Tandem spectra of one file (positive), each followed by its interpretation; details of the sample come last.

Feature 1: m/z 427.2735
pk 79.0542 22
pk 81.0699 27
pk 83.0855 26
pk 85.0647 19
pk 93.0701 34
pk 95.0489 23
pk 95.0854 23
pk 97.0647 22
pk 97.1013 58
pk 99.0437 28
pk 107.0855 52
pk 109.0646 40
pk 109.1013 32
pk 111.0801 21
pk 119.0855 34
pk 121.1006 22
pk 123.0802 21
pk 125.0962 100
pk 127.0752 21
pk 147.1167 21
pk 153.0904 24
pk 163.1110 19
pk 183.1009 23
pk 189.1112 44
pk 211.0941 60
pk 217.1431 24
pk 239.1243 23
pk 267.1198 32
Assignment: Low-mass fragments fit 147.1167 C11H15+, 127.0752 C7H11O2+, 123.0802 C8H11O+, 119.0855 C9H11+, 111.0801 C7H11O+, 109.1013 C8H13+, 109.0646 C7H9O+, 107.0855 C8H11+, 99.0437 C5H7O2+, 97.1013 C7H13+, 97.0647 C6H9O+, 95.0854 C7H11+, 95.0489 C6H7O+, 93.0701 C7H9+, 85.0647 C5H9O+, 83.0855 C6H11+, 81.0699 C6H9+, 79.0542 C6H7+. Formula: undetermined. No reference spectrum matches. Retention time: 4.1 min.

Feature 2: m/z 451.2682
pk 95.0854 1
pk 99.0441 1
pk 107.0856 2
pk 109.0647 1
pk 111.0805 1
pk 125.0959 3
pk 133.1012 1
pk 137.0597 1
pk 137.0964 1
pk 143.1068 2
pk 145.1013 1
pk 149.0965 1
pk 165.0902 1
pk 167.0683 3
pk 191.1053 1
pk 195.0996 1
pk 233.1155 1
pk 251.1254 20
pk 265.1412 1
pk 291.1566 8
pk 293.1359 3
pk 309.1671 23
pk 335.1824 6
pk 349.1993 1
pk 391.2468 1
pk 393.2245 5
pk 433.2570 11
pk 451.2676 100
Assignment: Losses from the precursor: H2O to 433.2570. Low-mass fragments fit 149.0965 C10H13O+, 143.1068 C8H15O2+, 107.0856 C8H11+, 99.0441 C5H7O2+, 95.0854 C7H11+. Tentative formulas, best first: C23H40NaO7+, score 0.31. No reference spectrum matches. Retention time: 4.1 min.

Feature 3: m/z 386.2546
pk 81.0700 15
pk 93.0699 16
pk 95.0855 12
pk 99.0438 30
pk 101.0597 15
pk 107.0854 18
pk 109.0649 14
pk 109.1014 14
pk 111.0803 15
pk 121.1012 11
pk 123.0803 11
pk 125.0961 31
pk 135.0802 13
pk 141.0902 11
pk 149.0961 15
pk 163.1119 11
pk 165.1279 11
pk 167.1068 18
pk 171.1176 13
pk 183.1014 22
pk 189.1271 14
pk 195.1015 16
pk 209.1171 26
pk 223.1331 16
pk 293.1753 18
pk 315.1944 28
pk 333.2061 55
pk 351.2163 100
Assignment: Tentative composition C20H36NO6+. Retention time: 4.1 min.
Peaks: m/z 81.0700 C6H9+; m/z 93.0699 C7H9+; m/z 95.0855 C7H11+; m/z 99.0438 C5H7O2+; m/z 101.0597 C5H9O2+; m/z 107.0854 C8H11+; m/z 109.0649 C7H9O+; m/z 109.1014 C8H13+; m/z 111.0803 C7H11O+; m/z 123.0803 C8H11O+; m/z 141.0902 C8H13O2+; m/z 149.0961 C10H13O+; m/z 163.1119 C11H15O+; m/z 165.1279 C11H17O+; m/z 167.1068 C10H15O2+; m/z 171.1176 C13H15+; m/z 183.1014 C10H15O3+; m/z 189.1271 C13H17O+; m/z 195.1015 C11H15O3+; m/z 209.1171 C12H17O3+; m/z 223.1331 C13H19O3+; m/z 293.1753 C17H25O4+; m/z 315.1944 C20H27O3+; m/z 333.2061 C20H29O4+; m/z 351.2163 C20H31O5+

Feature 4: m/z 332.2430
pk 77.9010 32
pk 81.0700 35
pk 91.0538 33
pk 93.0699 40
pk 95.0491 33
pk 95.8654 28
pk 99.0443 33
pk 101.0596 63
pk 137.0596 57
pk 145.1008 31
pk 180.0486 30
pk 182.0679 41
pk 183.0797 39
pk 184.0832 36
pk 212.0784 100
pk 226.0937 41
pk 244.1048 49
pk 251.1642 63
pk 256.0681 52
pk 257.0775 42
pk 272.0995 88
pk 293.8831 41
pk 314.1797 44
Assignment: Tentative composition C17H34NO5+. This scan alone may not settle the call. Retention time: 4.2 min.

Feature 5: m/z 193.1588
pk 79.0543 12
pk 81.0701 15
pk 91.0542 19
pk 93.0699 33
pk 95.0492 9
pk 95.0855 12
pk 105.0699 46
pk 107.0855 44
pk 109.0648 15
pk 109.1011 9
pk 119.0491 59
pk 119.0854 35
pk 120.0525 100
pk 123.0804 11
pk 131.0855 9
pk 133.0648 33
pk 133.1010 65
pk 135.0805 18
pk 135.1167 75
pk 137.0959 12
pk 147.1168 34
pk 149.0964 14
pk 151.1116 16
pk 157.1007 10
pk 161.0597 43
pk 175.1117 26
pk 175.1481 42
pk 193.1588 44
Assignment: Ion C13H21O+, likely [M+H]+ of C13H20O; structure open. Retention time: 4.2 min.
Ranked candidates for C13H20O [M+H]+: CC(=O)CCC1=C(C)C=CCC1(C)C 0.13; 3-Carene, 10-(acetylmethyl)-, CC(=O)CCC1=CCC2C(C1)C2(C)C 0.03; not listed 0.84
Peaks: m/z 79.0543 C6H7+; m/z 81.0701 C6H9+; m/z 91.0542 C7H7+; m/z 93.0699 C7H9+; m/z 95.0492 C6H7O+; m/z 95.0855 C7H11+; m/z 105.0699 C8H9+; m/z 107.0855 C8H11+; m/z 109.0648 C7H9O+; m/z 109.1011 C8H13+; m/z 119.0854 C9H11+; m/z 123.0804 C8H11O+; m/z 131.0855 C10H11+; m/z 133.1010 C10H13+; m/z 135.1167 C10H15+; m/z 137.0959 C9H13O+; m/z 147.1168 C11H15+; m/z 149.0964 C10H13O+; m/z 151.1116 C10H15O+; m/z 175.1481 C13H19+; m/z 193.1588 C13H21O+ precursor

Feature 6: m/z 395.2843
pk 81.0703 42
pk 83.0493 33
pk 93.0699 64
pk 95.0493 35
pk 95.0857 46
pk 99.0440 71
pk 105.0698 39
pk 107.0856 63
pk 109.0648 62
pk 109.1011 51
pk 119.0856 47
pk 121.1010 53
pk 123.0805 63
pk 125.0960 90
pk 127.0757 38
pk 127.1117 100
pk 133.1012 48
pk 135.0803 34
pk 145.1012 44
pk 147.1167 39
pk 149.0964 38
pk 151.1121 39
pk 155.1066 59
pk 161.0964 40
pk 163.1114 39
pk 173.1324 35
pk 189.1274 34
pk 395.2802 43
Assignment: Low-mass fragments fit 173.1324 C13H17+, 163.1114 C11H15O+, 155.1066 C9H15O2+, 151.1121 C10H15O+, 149.0964 C10H13O+, 147.1167 C11H15+, 145.1012 C11H13+, 133.1012 C10H13+, 127.1117 C8H15O+, 127.0757 C7H11O2+, 123.0805 C8H11O+, 119.0856 C9H11+, 109.1011 C8H13+, 109.0648 C7H9O+, 107.0856 C8H11+, 105.0698 C8H9+, 99.0440 C5H7O2+, 95.0857 C7H11+, 95.0493 C6H7O+, 93.0699 C7H9+, 83.0493 C5H7O+, 81.0703 C6H9+. Formula: undetermined. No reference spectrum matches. Retention time: 4.2 min.

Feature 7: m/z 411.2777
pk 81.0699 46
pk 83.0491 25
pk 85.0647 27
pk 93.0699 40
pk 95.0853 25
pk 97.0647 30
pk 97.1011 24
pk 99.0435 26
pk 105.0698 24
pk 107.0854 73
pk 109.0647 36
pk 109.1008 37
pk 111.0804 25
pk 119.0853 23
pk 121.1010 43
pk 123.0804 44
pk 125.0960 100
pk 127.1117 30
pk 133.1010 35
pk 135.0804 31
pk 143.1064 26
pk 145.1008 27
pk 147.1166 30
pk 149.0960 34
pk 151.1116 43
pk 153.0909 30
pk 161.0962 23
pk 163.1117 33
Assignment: Low-mass fragments fit 163.1117 C11H15O+, 151.1116 C10H15O+, 149.0960 C10H13O+, 147.1166 C11H15+, 145.1008 C11H13+, 143.1064 C8H15O2+, 133.1010 C10H13+, 127.1117 C8H15O+, 123.0804 C8H11O+, 119.0853 C9H11+, 111.0804 C7H11O+, 109.1008 C8H13+, 109.0647 C7H9O+, 107.0854 C8H11+, 105.0698 C8H9+, 97.1011 C7H13+, 97.0647 C6H9O+, 95.0853 C7H11+, 93.0699 C7H9+, 85.0647 C5H9O+, 83.0491 C5H7O+, 81.0699 C6H9+. Tentative formulas, best first: C20H43O6S+, score 0.08. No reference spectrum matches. Retention time: 4.2 min.

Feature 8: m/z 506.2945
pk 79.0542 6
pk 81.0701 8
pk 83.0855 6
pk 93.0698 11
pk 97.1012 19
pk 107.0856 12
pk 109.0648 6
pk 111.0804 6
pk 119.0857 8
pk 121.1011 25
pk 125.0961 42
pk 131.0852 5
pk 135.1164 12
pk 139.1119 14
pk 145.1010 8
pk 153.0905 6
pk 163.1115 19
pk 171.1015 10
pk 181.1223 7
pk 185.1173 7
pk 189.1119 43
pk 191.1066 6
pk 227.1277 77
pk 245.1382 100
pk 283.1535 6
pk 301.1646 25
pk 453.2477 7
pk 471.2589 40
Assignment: Tentative composition C24H44NO10+. Retention time: 4.3 min.
Peaks: m/z 79.0542 C6H7+; m/z 81.0701 C6H9+; m/z 83.0855 C6H11+; m/z 93.0698 C7H9+; m/z 97.1012 C7H13+; m/z 107.0856 C8H11+; m/z 109.0648 C7H9O+; m/z 111.0804 C7H11O+; m/z 119.0857 C9H11+; m/z 131.0852 C10H11+; m/z 135.1164 C10H15+; m/z 139.1119 C9H15O+; m/z 145.1010 C11H13+; m/z 153.0905 C9H13O2+; m/z 163.1115 C11H15O+; m/z 171.1015 C9H15O3+; m/z 181.1223 C11H17O2+; m/z 185.1173 C10H17O3+; m/z 189.1119 C9H17O4+; m/z 191.1066 C12H15O2+; m/z 227.1277 C12H19O4+; m/z 245.1382 C12H21O5+; m/z 283.1535 C15H23O5+; m/z 301.1646 C15H25O6+; m/z 453.2477 C24H37O8+; m/z 471.2589 C24H39O9+

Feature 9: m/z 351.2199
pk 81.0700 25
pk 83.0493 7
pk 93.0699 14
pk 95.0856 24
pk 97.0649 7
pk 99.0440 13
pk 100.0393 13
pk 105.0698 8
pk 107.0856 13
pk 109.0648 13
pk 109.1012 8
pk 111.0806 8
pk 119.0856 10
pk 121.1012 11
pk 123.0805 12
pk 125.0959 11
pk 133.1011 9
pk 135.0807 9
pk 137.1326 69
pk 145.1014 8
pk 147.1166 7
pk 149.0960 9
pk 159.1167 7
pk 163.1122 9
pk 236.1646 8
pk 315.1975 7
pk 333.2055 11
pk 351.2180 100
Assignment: Low-mass fragments fit 163.1122 C11H15O+, 159.1167 C12H15+, 149.0960 C10H13O+, 147.1166 C11H15+, 145.1014 C11H13+, 137.1326 C10H17+, 133.1011 C10H13+, 123.0805 C8H11O+, 119.0856 C9H11+, 111.0806 C7H11O+, 109.1012 C8H13+, 109.0648 C7H9O+, 107.0856 C8H11+, 105.0698 C8H9+, 100.0393 C4H6NO2+, 99.0440 C5H7O2+, 97.0649 C6H9O+, 95.0856 C7H11+, 93.0699 C7H9+, 83.0493 C5H7O+, 81.0700 C6H9+. Tentative formulas, best first: C19H32N2O2P+, score 0.16; C20H32ClN2O+, score 0.13. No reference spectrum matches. Retention time: 4.3 min.

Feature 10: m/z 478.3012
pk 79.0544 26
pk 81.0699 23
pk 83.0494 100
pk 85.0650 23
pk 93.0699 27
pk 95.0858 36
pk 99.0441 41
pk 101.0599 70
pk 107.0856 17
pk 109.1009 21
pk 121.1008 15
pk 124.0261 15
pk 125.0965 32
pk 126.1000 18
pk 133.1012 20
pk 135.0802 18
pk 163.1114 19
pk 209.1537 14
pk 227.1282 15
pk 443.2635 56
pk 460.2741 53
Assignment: Ion C23H44NO9+, likely [M+NH4]+ of C23H40O9; structure open. Retention time: 4.3 min.
Peaks: m/z 79.0544 C6H7+; m/z 81.0699 C6H9+; m/z 83.0494 C5H7O+; m/z 85.0650 C5H9O+; m/z 93.0699 C7H9+; m/z 95.0858 C7H11+; m/z 99.0441 C5H7O2+; m/z 101.0599 C5H9O2+; m/z 107.0856 C8H11+; m/z 109.1009 C8H13+; m/z 133.1012 C10H13+; m/z 163.1114 C11H15O+; m/z 209.1537 C13H21O2+; m/z 227.1282 C12H19O4+; m/z 443.2635 C23H39O8+

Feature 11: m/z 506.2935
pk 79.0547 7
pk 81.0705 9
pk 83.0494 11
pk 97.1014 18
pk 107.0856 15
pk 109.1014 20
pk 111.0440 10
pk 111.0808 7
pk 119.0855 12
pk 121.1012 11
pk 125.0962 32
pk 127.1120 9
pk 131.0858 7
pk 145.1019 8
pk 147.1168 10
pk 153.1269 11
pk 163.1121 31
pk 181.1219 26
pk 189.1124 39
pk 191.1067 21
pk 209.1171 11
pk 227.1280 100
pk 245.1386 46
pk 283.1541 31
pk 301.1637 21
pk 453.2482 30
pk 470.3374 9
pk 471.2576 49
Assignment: Ion C24H44NO10+, likely [M+NH4]+ of C24H40O10; structure open. Retention time: 4.4 min.
Peaks: m/z 79.0547 C6H7+; m/z 81.0705 C6H9+; m/z 83.0494 C5H7O+; m/z 97.1014 C7H13+; m/z 107.0856 C8H11+; m/z 109.1014 C8H13+; m/z 111.0440 C6H7O2+; m/z 111.0808 C7H11O+; m/z 119.0855 C9H11+; m/z 127.1120 C8H15O+; m/z 131.0858 C10H11+; m/z 145.1019 C11H13+; m/z 147.1168 C11H15+; m/z 153.1269 C10H17O+; m/z 163.1121 C11H15O+; m/z 181.1219 C11H17O2+; m/z 189.1124 C9H17O4+; m/z 191.1067 C12H15O2+; m/z 209.1171 C12H17O3+; m/z 227.1280 C12H19O4+; m/z 245.1386 C12H21O5+; m/z 283.1541 C15H23O5+; m/z 301.1637 C15H25O6+; m/z 453.2482 C24H37O8+; m/z 471.2576 C24H39O9+

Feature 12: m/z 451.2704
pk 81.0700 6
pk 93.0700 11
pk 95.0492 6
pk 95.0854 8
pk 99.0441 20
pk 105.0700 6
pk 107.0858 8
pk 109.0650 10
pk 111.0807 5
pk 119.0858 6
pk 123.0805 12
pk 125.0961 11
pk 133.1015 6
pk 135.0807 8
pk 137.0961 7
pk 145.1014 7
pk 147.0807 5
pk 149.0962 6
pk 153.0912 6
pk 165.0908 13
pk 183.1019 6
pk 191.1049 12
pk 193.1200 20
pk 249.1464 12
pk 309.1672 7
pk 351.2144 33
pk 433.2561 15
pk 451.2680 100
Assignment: Low-mass fragments fit 153.0912 C9H13O2+, 149.0962 C10H13O+, 145.1014 C11H13+, 137.0961 C9H13O+, 133.1015 C10H13+, 123.0805 C8H11O+, 119.0858 C9H11+, 111.0807 C7H11O+, 109.0650 C7H9O+, 107.0858 C8H11+, 105.0700 C8H9+, 99.0441 C5H7O2+, 95.0854 C7H11+, 95.0492 C6H7O+, 93.0700 C7H9+, 81.0700 C6H9+. Formula: undetermined. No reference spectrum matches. Retention time: 4.4 min.

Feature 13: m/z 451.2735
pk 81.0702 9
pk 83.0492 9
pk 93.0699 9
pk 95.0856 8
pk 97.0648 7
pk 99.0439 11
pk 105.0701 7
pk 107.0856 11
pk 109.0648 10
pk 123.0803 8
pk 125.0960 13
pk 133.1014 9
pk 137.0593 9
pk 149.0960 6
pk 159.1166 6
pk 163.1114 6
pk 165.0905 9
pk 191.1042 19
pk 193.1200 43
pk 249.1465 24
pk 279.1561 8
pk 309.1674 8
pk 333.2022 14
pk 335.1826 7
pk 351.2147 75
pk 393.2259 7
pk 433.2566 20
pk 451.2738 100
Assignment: Low-mass fragments fit 163.1114 C11H15O+, 159.1166 C12H15+, 149.0960 C10H13O+, 133.1014 C10H13+, 123.0803 C8H11O+, 109.0648 C7H9O+, 107.0856 C8H11+, 105.0701 C8H9+, 99.0439 C5H7O2+, 97.0648 C6H9O+, 95.0856 C7H11+, 93.0699 C7H9+, 83.0492 C5H7O+, 81.0702 C6H9+. Formula: undetermined. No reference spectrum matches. Retention time: 4.5 min.

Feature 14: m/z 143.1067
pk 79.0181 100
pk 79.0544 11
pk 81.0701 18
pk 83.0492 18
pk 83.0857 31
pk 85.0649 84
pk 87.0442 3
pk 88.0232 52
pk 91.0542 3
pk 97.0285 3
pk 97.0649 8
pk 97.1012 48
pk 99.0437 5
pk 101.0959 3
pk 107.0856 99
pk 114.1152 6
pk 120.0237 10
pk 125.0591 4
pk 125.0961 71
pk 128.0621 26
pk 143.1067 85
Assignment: Ion C8H15O2+, likely [M+H]+ of C8H14O2; structure open. Retention time: 4.5 min.
Ranked candidates for C8H14O2 [M+H]+: octane-2,7-dione, CC(=O)CCCCC(C)=O 0.08; 3-methylheptane-2,6-dione, CC(=O)CCC(C)C(C)=O 0.04; 2-methyl-6-oxoheptanal, CC(=O)CCCC(C)C=O 0.03; not listed 0.85
Peaks: m/z 79.0544 C6H7+; m/z 81.0701 C6H9+; m/z 83.0492 C5H7O+; m/z 83.0857 C6H11+; m/z 85.0649 C5H9O+; m/z 97.0649 C6H9O+; m/z 97.1012 C7H13+; m/z 99.0437 C5H7O2+; m/z 107.0856 C8H11+; m/z 143.1067 C8H15O2+ precursor

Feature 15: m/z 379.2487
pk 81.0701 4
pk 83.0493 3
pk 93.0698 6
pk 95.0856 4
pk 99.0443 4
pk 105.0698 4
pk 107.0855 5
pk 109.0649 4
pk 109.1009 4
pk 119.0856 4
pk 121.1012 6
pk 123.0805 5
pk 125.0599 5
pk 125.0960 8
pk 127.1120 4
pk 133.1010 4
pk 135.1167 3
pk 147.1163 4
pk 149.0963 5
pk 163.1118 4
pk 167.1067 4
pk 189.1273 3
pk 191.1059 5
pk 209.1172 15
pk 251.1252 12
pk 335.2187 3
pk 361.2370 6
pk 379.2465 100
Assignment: Ion C22H35O5+, likely [M+H]+ of C22H34O5; structure open. Retention time: 4.5 min.
Peaks: m/z 81.0701 C6H9+; m/z 83.0493 C5H7O+; m/z 93.0698 C7H9+; m/z 95.0856 C7H11+; m/z 99.0443 C5H7O2+; m/z 105.0698 C8H9+; m/z 107.0855 C8H11+; m/z 109.0649 C7H9O+; m/z 109.1009 C8H13+; m/z 119.0856 C9H11+; m/z 123.0805 C8H11O+; m/z 125.0599 C7H9O2+; m/z 127.1120 C8H15O+; m/z 133.1010 C10H13+; m/z 135.1167 C10H15+; m/z 147.1163 C11H15+; m/z 149.0963 C10H13O+; m/z 163.1118 C11H15O+; m/z 167.1067 C10H15O2+; m/z 189.1273 C13H17O+; m/z 191.1059 C12H15O2+; m/z 209.1172 C12H17O3+; m/z 361.2370 C22H33O4+; m/z 379.2465 C22H35O5+ precursor

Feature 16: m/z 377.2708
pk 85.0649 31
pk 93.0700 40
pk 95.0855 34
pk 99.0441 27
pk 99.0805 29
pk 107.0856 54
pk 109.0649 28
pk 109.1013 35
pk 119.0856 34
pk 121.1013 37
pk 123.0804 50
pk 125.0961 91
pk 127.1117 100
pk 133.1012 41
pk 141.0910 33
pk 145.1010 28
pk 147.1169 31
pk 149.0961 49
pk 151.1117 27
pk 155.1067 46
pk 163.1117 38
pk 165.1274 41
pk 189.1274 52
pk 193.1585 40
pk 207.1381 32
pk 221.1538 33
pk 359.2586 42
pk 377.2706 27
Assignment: Low-mass fragments fit 165.1274 C11H17O+, 163.1117 C11H15O+, 155.1067 C9H15O2+, 151.1117 C10H15O+, 149.0961 C10H13O+, 147.1169 C11H15+, 145.1010 C11H13+, 141.0910 C8H13O2+, 133.1012 C10H13+, 127.1117 C8H15O+, 123.0804 C8H11O+, 119.0856 C9H11+, 109.1013 C8H13+, 109.0649 C7H9O+, 107.0856 C8H11+, 99.0805 C6H11O+, 99.0441 C5H7O2+, 95.0855 C7H11+, 93.0700 C7H9+, 85.0649 C5H9O+. Tentative formulas, best first: C20H41O4S+, score 0.13. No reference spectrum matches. Retention time: 4.5 min.

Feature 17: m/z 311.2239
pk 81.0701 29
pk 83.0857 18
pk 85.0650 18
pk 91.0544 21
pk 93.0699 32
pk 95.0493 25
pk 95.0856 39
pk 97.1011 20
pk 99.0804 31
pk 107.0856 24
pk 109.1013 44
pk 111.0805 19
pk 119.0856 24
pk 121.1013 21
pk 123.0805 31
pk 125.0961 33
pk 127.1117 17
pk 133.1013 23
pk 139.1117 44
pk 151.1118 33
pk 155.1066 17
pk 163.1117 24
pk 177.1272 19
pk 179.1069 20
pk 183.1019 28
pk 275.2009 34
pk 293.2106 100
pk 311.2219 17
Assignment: Tentative composition C18H31O4+. Retention time: 4.5 min.
Peaks: m/z 81.0701 C6H9+; m/z 83.0857 C6H11+; m/z 85.0650 C5H9O+; m/z 91.0544 C7H7+; m/z 93.0699 C7H9+; m/z 95.0493 C6H7O+; m/z 95.0856 C7H11+; m/z 97.1011 C7H13+; m/z 99.0804 C6H11O+; m/z 107.0856 C8H11+; m/z 109.1013 C8H13+; m/z 111.0805 C7H11O+; m/z 119.0856 C9H11+; m/z 123.0805 C8H11O+; m/z 127.1117 C8H15O+; m/z 133.1013 C10H13+; m/z 139.1117 C9H15O+; m/z 151.1118 C10H15O+; m/z 155.1066 C9H15O2+; m/z 163.1117 C11H15O+; m/z 177.1272 C12H17O+; m/z 179.1069 C11H15O2+; m/z 183.1019 C10H15O3+; m/z 275.2009 C18H27O2+; m/z 293.2106 C18H29O3+; m/z 311.2219 C18H31O4+ precursor

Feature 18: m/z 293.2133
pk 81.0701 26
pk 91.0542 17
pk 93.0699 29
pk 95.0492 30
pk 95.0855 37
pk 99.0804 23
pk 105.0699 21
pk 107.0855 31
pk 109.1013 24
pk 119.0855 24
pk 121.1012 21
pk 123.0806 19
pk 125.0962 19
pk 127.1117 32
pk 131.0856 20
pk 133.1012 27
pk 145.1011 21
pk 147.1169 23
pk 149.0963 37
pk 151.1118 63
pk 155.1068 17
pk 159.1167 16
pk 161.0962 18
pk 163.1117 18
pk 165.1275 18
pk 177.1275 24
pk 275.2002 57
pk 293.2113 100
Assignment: Tentative composition C18H29O3+. Retention time: 4.5 min.
Peaks: m/z 81.0701 C6H9+; m/z 91.0542 C7H7+; m/z 93.0699 C7H9+; m/z 95.0492 C6H7O+; m/z 95.0855 C7H11+; m/z 99.0804 C6H11O+; m/z 105.0699 C8H9+; m/z 107.0855 C8H11+; m/z 109.1013 C8H13+; m/z 119.0855 C9H11+; m/z 123.0806 C8H11O+; m/z 127.1117 C8H15O+; m/z 131.0856 C10H11+; m/z 133.1012 C10H13+; m/z 145.1011 C11H13+; m/z 147.1169 C11H15+; m/z 149.0963 C10H13O+; m/z 151.1118 C10H15O+; m/z 155.1068 C9H15O2+; m/z 159.1167 C12H15+; m/z 161.0962 C11H13O+; m/z 163.1117 C11H15O+; m/z 165.1275 C11H17O+; m/z 177.1275 C12H17O+; m/z 275.2002 C18H27O2+; m/z 293.2113 C18H29O3+ precursor

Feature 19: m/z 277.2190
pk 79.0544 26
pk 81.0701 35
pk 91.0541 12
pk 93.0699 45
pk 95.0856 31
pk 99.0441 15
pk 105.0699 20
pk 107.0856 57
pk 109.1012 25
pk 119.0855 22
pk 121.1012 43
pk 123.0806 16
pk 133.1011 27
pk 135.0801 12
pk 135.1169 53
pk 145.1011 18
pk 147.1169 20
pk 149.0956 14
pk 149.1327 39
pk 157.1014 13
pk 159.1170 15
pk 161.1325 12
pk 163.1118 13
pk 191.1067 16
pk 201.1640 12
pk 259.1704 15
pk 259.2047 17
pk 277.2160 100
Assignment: Tentative composition C18H29O2+. Retention time: 4.5 min.
Peaks: m/z 79.0544 C6H7+; m/z 81.0701 C6H9+; m/z 91.0541 C7H7+; m/z 93.0699 C7H9+; m/z 95.0856 C7H11+; m/z 99.0441 C5H7O2+; m/z 105.0699 C8H9+; m/z 107.0856 C8H11+; m/z 109.1012 C8H13+; m/z 119.0855 C9H11+; m/z 123.0806 C8H11O+; m/z 133.1011 C10H13+; m/z 135.1169 C10H15+; m/z 145.1011 C11H13+; m/z 147.1169 C11H15+; m/z 149.0956 C10H13O+; m/z 149.1327 C11H17+; m/z 159.1170 C12H15+; m/z 161.1325 C12H17+; m/z 163.1118 C11H15O+; m/z 191.1067 C12H15O2+; m/z 201.1640 C15H21+; m/z 259.2047 C18H27O+; m/z 277.2160 C18H29O2+ precursor

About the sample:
Organism listed for the study: Homo sapiens
Mass spectrometer: Q Exactive
Preparation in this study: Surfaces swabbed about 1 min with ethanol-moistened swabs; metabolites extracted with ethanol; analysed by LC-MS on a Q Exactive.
Setting: house
Material: surface swab
Extract: ethanol
Data set: Homechem LCMS data
MassIVE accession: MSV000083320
